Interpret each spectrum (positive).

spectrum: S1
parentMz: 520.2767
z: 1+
ion 89.060: 100
ion 70.065: 72 C4H8N+
ion 133.086: 62
ion 86.097: 40 C5H12N+
ion 279.134: 25 C14H19N2O4+
ion 72.081: 17 C4H10N+
ion 120.081: 14 C8H10N+
ion 177.112: 12
ion 116.071: 11 C5H10NO2+
ion 203.103: 11 C8H15N2O4+
ion 84.044: 11 C4H6NO+
ion 84.081: 10 C5H10N+
ion 129.102: 10 C6H13N2O+
ion 167.081: 9 C8H11N2O2+
ion 197.129: 9 C10H17N2O2+
ion 101.071: 8 C4H9N2O+
ion 102.055: 8 C4H8NO2+
ion 110.071: 8 C5H8N3+
ion 229.155: 7 C11H21N2O3+
ion 87.044: 7 C4H7O2+
ion 200.139: 7 C9H18N3O2+
ion 171.113: 7 C8H15N2O2+
END
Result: Tentative composition C25H38N5O7+. Observed at 2.7 min.

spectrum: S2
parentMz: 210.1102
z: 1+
ion 86.097: 100 C5H12N+
ion 84.081: 77 C5H10N+
ion 210.111: 48 C9H17NNaO3+ (precursor)
ion 70.065: 48 C4H8N+
ion 129.102: 35
ion 84.044: 14 C4H6NO+
ion 69.070: 14 C5H9+
ion 84.960: 14
ion 192.102: 12
ion 120.081: 11 C8H10N+ (CH7NaO3 lost)
ion 98.060: 11 C5H8NO+
ion 87.044: 10 C4H7O2+
ion 124.076: 10 C7H10NO+ (C2H7NaO2 lost)
ion 164.108: 9
ion 144.961: 9
ion 151.039: 7
ion 187.009: 7
ion 56.050: 7 C3H6N+
ion 147.114: 6
ion 121.084: 6
END
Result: C9H17NNaO3+; most likely C9H17NO3 as [M+Na]+. No structure assigned. Another ion of the same compound would help confirm this. Observed at 2.5 min.

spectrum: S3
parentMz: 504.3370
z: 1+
ion 89.060: 100 C4H9O2+
ion 133.086: 73 C6H13O3+
ion 177.112: 22 C8H17O4+
ion 459.280: 14 C20H43O11+ (C2H7N lost)
ion 87.044: 6 C4H7O2+
ion 504.338: 5 C22H50NO11+ (precursor)
END
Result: Tentatively CCOCCOCCOCCOCCOCCOCCOCCOCCOCCOCCO (C22H46O11, [M+NH4]+). Class: Organooxygen compounds. Observed at 2.7 min.
Structure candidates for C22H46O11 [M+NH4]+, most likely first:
0.64 CCOCCOCCOCCOCCOCCOCCOCCOCCOCCOCCO
0.03 OCCOCCOCCOCCOCCCCOCCOCCOCCOCCOCCO
0.33 none of these

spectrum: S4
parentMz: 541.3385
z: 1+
ion 191.070: 100 C11H11O3+
ion 541.339: 69 C30H45N4O5+ (precursor)
ion 112.112: 33 C7H14N+
ion 129.139: 29 C7H17N2+
ion 101.071: 22 C4H9N2O+
ion 70.065: 22 C4H8N+
ion 229.155: 20 C11H21N2O3+
ion 248.128: 20 C14H18NO3+
ion 86.097: 15 C5H12N+
ion 377.256: 13
ion 151.076: 9 C9H11O2+
ion 84.081: 9 C5H10N+
ion 98.096: 9 C6H12N+
ion 84.044: 9 C4H6NO+
ion 157.134: 8 C8H17N2O+
ion 362.244: 7 C20H32N3O3+
ion 319.201: 7 C18H27N2O3+
ion 155.118: 6 C8H15N2O+
ion 247.144: 6 C14H19N2O2+
ion 206.118: 6 C12H16NO2+
ion 72.081: 6 C4H10N+
ion 185.129: 5 C9H17N2O2+
ion 303.170: 5 C17H23N2O3+
ion 136.076: 4 C8H10NO+
ion 277.191: 4 C16H25N2O2+
ion 192.074: 4
END
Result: C30H45N4O5+; most likely C30H44N4O5 as [M+H]+. No structure assigned. Observed at 2.7 min.

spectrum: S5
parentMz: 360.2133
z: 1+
ion 201.123: 100 C9H17N2O3+
ion 86.097: 65 C5H12N+
ion 70.065: 29 C4H8N+
ion 229.118: 20 C10H17N2O4+
ion 213.124: 14 C10H17N2O3+
ion 132.102: 13 C6H14NO2+
ion 183.113: 10 C9H15N2O2+
ion 120.081: 10 C8H10N+
ion 217.134: 8 C13H17N2O+
ion 141.102: 6 C7H13N2O+
ion 245.129: 6 C14H17N2O2+
ion 202.127: 5
ion 156.102: 5 C8H14NO2+
ion 116.071: 5 C5H10NO2+
END
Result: [M+H]+ of C16H29N3O6; a weak lead is Leu-Asp-Ile, CCC(C)C(NC(=O)C(CC(=O)O)NC(=O)C(N)CC(C)C)C(=O)O or something close to it. Observed at 2.7 min.
Structure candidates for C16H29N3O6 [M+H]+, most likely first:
0.13 Ile-Asp-Ile, CCC(C)C(N)C(=O)NC(CC(=O)O)C(=O)NC(C(=O)O)C(C)CC
0.08 Leu-Asp-Ile, CCC(C)C(NC(=O)C(CC(=O)O)NC(=O)C(N)CC(C)C)C(=O)O
0.06 Ile-Asp-Leu, CCC(C)C(N)C(=O)NC(CC(=O)O)C(=O)NC(CC(C)C)C(=O)O
0.06 Leu-Asp-Leu, CC(C)CC(N)C(=O)NC(CC(=O)O)C(=O)NC(CC(C)C)C(=O)O
0.67 none of these

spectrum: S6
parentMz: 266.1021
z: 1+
ion 120.081: 100 C8H10N+ phenylalanine immonium
ion 202.086: 30 C12H12NO2+ (CH2O2 + H2O lost)
ion 166.086: 20 C9H12NO2+ (piece *NC(Cc1ccccc1)C(=O)O)
ion 101.023: 17 C4H5O3+ (piece *C(=O)CCC(=O)O)
ion 220.097: 9 C12H14NO3+ (CH2O2 lost)
ion 248.092: 7 C13H14NO4+ (H2O lost)
ion 131.049: 5 C9H7O+
END
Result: Likely N-succinyl-phenylalanine, O=C(O)CCC(=O)NC(Cc1ccccc1)C(=O)O (C13H15NO5, [M+H]+). Class: Carboxylic acids and derivatives. Observed at 2.7 min.
Structure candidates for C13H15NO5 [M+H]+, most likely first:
0.74 N-succinyl-phenylalanine, O=C(O)CCC(=O)NC(Cc1ccccc1)C(=O)O
0.26 none of these

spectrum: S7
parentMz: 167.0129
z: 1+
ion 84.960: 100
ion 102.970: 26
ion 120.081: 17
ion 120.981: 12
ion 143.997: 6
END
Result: Reads as calcium adduct ion (CaC5H7N2O2+). Observed at 2.5 min.

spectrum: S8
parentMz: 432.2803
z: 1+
ion 89.060: 100 C4H9O2+ (piece *CCOCCO)
ion 133.086: 62 C6H13O3+ (piece *CCOCCOCCO)
ion 177.112: 16 C8H17O4+ (piece *CCOCCOCCOCCO)
ion 415.254: 11 C18H39O10+ (NH3 lost)
ion 87.044: 5 C4H7O2+
END
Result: Likely Nonaethylene glycol, OCCOCCOCCOCCOCCOCCOCCOCCOCCO (C18H38O10, [M+NH4]+). Class: Organooxygen compounds. Observed at 2.6 min.
Structure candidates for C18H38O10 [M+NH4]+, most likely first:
0.88 Nonaethylene glycol, OCCOCCOCCOCCOCCOCCOCCOCCOCCO
0.12 none of these

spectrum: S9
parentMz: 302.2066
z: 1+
ion 143.118: 100 C7H15N2O+
ion 86.096: 66 C5H12N+
ion 171.113: 21 C8H15N2O2+
ion 132.102: 15 C6H14NO2+
ion 75.056: 8 C2H7N2O+
ion 144.122: 4
END
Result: [M+H]+ of C14H27N3O4; a weak lead is Gly-Leu-Ile, CCC(C)C(NC(=O)C(CC(C)C)NC(=O)CN)C(=O)O or something close to it. Observed at 2.6 min.
Structure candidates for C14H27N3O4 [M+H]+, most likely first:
0.17 Gly-Ile-Ile, CCC(C)C(NC(=O)C(NC(=O)CN)C(C)CC)C(=O)O
0.05 Gly-Leu-Ile, CCC(C)C(NC(=O)C(CC(C)C)NC(=O)CN)C(=O)O
0.04 Gly-Ile-Leu, CCC(C)C(NC(=O)CN)C(=O)NC(CC(C)C)C(=O)O
0.74 none of these

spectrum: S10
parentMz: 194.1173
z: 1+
ion 194.118: 100 C11H16NO2+ (precursor)
ion 135.044: 58 C8H7O2+ (C3H9N lost)
ion 58.066: 18 C3H8N+
ion 91.054: 10 C7H7+
ion 101.023: 8
ion 120.081: 6 C8H10N+ (C3H6O2 lost)
ion 56.965: 5
ion 89.060: 5
ion 162.036: 5
ion 174.008: 4
ion 107.049: 4 C7H7O+ (C4H9NO lost)
ion 171.041: 3
ion 131.049: 3 C9H7O+ (C2H9NO lost)
ion 105.070: 3 C8H9+ (C3H7NO2 lost)
ion 155.997: 2
END
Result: C11H16NO2+; most likely C11H15NO2 as [M+H]+. No structure assigned. Observed at 2.7 min.

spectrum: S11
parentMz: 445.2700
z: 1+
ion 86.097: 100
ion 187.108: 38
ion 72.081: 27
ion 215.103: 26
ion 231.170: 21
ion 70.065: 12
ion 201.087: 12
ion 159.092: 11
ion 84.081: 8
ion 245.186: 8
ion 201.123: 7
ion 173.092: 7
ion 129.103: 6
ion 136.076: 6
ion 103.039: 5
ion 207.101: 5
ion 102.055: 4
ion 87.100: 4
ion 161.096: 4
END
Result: Formula candidates: C25H37N2O5+ (score 0.62, explains 94%). Under C25H37N2O5+: fragments: 245.186 C12H25N2O3+, 231.170 C11H23N2O3+, 215.103 C9H15N2O4+, 207.101 C12H15O3+, 201.123 C9H17N2O3+, 201.087 C8H13N2O4+, 187.108 C8H15N2O3+, 173.092 C7H13N2O3+, 161.096 C11H13O+, 159.092 C10H11N2+, 136.076 C8H10NO+, 129.103 C6H13N2O+, 103.039 C4H7O3+, 102.055 C4H8NO2+, 86.097 C5H12N+, 84.081 C5H10N+, 72.081 C4H10N+, 70.065 C4H8N+. Observed at 2.7 min.

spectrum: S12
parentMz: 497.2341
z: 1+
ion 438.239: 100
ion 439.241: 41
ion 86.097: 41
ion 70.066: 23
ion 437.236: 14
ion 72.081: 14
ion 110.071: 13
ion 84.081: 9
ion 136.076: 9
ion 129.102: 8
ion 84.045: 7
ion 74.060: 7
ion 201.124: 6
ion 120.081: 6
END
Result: Low-mass fragments fit 136.076 C8H10NO+, 129.102 C6H13N2O+, 120.081 C8H10N+, 110.071 C5H8N3+, 86.097 C5H12N+, 84.081 C5H10N+, 84.045 C4H6NO+, 74.060 C3H8NO+, 72.081 C4H10N+, 70.066 C4H8N+. Observed at 2.8 min.

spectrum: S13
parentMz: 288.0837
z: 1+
ion 288.084: 100 C13H15NNaO5+ (precursor)
ion 141.016: 26 C4H6NaO4+
ion 188.068: 24 C9H11NNaO2+
ion 86.097: 12 C5H12N+
ion 142.063: 10 C8H9NNa+
ion 70.065: 9 C4H8N+
ion 84.081: 6 C5H10N+
ion 72.081: 4 C4H10N+
ion 120.081: 4 C8H10N+
ion 116.071: 3 C5H10NO2+
ion 129.102: 3
ion 157.134: 2
ion 110.071: 2
ion 60.045: 2 C2H6NO+
ion 232.043: 2
ion 84.044: 2 C4H6NO+
END
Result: Tentatively N-succinyl-phenylalanine, O=C(O)CCC(=O)NC(Cc1ccccc1)C(=O)O (C13H15NO5, [M+Na]+). Class: Carboxylic acids and derivatives. Another ion of the same compound would help confirm this. Observed at 2.7 min.

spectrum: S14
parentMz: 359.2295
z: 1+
ion 86.097: 100 C5H12N+
ion 201.123: 87 C9H17N2O3+
ion 200.139: 69 C9H18N3O2+
ion 183.113: 18 C9H15N2O2+
ion 141.102: 15 C7H13N2O+
ion 155.118: 15 C8H15N2O+
ion 229.118: 13 C10H17N2O4+
ion 228.134: 13 C10H18N3O3+
ion 70.065: 12 C4H8N+
ion 132.102: 11 C6H14NO2+
ion 156.102: 9 C8H14NO2+
ion 88.039: 5 C3H6NO2+
ion 116.071: 5 C5H10NO2+
ion 120.081: 5 C8H10N+
ion 213.123: 4 C10H17N2O3+
END
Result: [M+H]+ of C16H30N4O5; a weak lead is Asn-Leu-Ile, CCC(C)C(NC(=O)C(CC(C)C)NC(=O)C(N)CC(N)=O)C(=O)O or something close to it. Class: Polypeptides. Observed at 2.6 min.

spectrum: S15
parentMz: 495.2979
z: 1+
ion 495.297: 100 C28H39N4O4+ (precursor)
ion 86.097: 52 C5H12N+
ion 70.065: 42 C4H8N+
ion 84.081: 25 C5H10N+
ion 466.269: 20 C27H36N3O4+ (CH3N lost)
ion 72.081: 18 C4H10N+
ion 155.118: 17 C8H15N2O+
ion 112.112: 16 C7H14N+
ion 100.076: 15 C5H10NO+
ion 120.081: 13 C8H10N+
ion 136.076: 11 C8H10NO+
ion 129.139: 9 C7H17N2+
ion 452.256: 8 C26H34N3O4+ (C2H5N lost)
ion 292.166: 8 C15H22N3O3+
ion 84.045: 7 C4H6NO+
ion 98.096: 7 C6H12N+
ion 130.050: 7 C5H8NO3+
ion 421.212: 7 C25H29N2O4+ (C3H10N2 lost)
ion 110.071: 7 C5H8N3+
ion 56.050: 7 C3H6N+
ion 129.102: 7 C6H13N2O+
ion 478.272: 6 C28H36N3O4+ (NH3 lost)
ion 389.220: 4 C20H29N4O4+
ion 350.177: 4
ion 116.071: 4 C5H10NO2+
ion 147.076: 4 C5H11N2O3+
ion 225.091: 3 C15H13O2+
ion 253.086: 3 C16H13O3+
END
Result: C28H39N4O4+; most likely C28H38N4O4 as [M+H]+. No structure assigned. Observed at 2.5 min.
Structure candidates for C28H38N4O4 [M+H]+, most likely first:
0.17 O=C1CC2NCCCNCCCCN(CCCN1)C(=O)CCc1ccc(O)c(c1)Oc1ccc2cc1 (in silico)
0.83 none of these

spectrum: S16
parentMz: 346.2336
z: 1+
ion 187.144: 100 C9H19N2O2+
ion 86.097: 34 C5H12N+
ion 215.139: 23 C10H19N2O3+
ion 101.071: 15 C4H9N2O+
ion 186.149: 13 C10H20NO2+
ion 74.060: 8 C3H8NO+
ion 70.065: 7 C4H8N+
ion 168.138: 7 C10H18NO+
ion 143.118: 6 C7H15N2O+
ion 84.045: 5 C4H6NO+
ion 188.148: 4
ion 142.123: 4 C8H16NO+
END
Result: [M+H]+ of C16H31N3O5; a weak lead is Thr-Leu-Ile, CCC(C)C(NC(=O)C(CC(C)C)NC(=O)C(N)C(C)O)C(=O)O or something close to it. Class: Polypeptides. Observed at 2.6 min.
Structure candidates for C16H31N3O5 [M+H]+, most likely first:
0.13 Thr-Ile-Ile, CCC(C)C(NC(=O)C(NC(=O)C(N)C(C)O)C(C)CC)C(=O)O
0.07 Thr-Ile-Leu, CCC(C)C(NC(=O)C(N)C(C)O)C(=O)NC(CC(C)C)C(=O)O
0.05 Thr-Leu-Ile, CCC(C)C(NC(=O)C(CC(C)C)NC(=O)C(N)C(C)O)C(=O)O
0.75 none of these

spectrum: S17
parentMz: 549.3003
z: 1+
ion 549.301: 100 C24H42N6NaO7+ (precursor)
ion 478.264: 29 C21H37N5NaO6+ (C3H5NO lost)
ion 70.065: 18 C4H8N+
ion 335.205: 15
ion 86.096: 14 C5H12N+
ion 222.121: 13 C9H17N3NaO2+
ion 381.212: 12
ion 481.262: 9 C21H38N4NaO7+ (C3H4N2 lost)
ion 72.081: 6 C4H10N+
ion 532.273: 6 C24H39N5NaO7+ (NH3 lost)
ion 268.127: 6 C10H19N3NaO4+
ion 89.060: 6
ion 136.076: 6 C8H10NO+
ion 461.238: 6
ion 229.156: 5
ion 84.081: 5 C5H10N+
ion 479.268: 4
ion 249.132: 4 C10H18N4NaO2+
ion 133.086: 4
ion 129.102: 4 C6H13N2O+
ion 120.081: 3 C8H10N+
ion 363.201: 3 C16H28N4NaO4+
ion 294.147: 3 C17H21NNaO2+
ion 84.044: 2 C4H6NO+
ion 215.139: 1 C10H19N2O3+
ion 200.140: 1 C9H18N3O2+
ion 116.071: 1 C5H10NO2+
ion 110.071: 1 C5H8N3+
END
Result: C24H42N6NaO7+; most likely C24H42N6O7 as [M+Na]+. No structure assigned. Class: Polypeptides. Another ion of the same compound would help confirm this. Observed at 2.7 min.

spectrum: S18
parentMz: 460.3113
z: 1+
ion 89.060: 100 C4H9O2+
ion 133.086: 75 C6H13O3+
ion 415.254: 24 C18H39O10+ (C2H7N lost)
ion 177.112: 22 C8H17O4+
ion 86.097: 9
ion 460.313: 7 C20H46NO10+ (precursor)
ion 87.044: 6 C4H7O2+
ion 70.065: 4
ion 221.139: 4 C10H21O5+
END
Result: Tentatively PEG-10EO, CCOCCOCCOCCOCCOCCOCCOCCOCCOCCO (C20H42O10, [M+NH4]+). Class: Organooxygen compounds. Observed at 2.6 min.
Structure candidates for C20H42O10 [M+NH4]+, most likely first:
0.54 PEG-10EO, CCOCCOCCOCCOCCOCCOCCOCCOCCOCCO
0.46 none of these

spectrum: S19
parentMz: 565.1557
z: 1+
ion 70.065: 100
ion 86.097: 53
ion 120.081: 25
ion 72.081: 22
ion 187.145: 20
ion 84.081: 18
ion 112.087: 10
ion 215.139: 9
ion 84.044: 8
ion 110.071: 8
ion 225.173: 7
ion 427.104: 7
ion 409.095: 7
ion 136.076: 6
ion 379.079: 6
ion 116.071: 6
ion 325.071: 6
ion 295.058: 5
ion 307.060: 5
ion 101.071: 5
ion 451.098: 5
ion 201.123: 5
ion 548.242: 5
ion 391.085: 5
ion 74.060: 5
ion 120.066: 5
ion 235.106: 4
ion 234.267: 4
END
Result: Low-mass fragments fit 136.076 C8H10NO+, 120.081 C8H10N+, 116.071 C5H10NO2+, 112.087 C5H10N3+, 110.071 C5H8N3+, 101.071 C4H9N2O+, 86.097 C5H12N+, 84.081 C5H10N+, 84.044 C4H6NO+, 74.060 C3H8NO+, 72.081 C4H10N+, 70.065 C4H8N+. Observed at 2.7 min.

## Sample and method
Source: Homo sapiens
MS platform: Q Exactive
Preparation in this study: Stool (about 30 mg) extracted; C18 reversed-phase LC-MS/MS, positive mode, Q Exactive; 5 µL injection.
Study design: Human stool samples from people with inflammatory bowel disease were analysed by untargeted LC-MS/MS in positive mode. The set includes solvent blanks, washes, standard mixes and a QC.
This injection: material: feces; clinical group: inflammatory bowel disease; method: C18 reversed-phase, positive mode, Q Exactive
Study: SEED - Hyperbaric
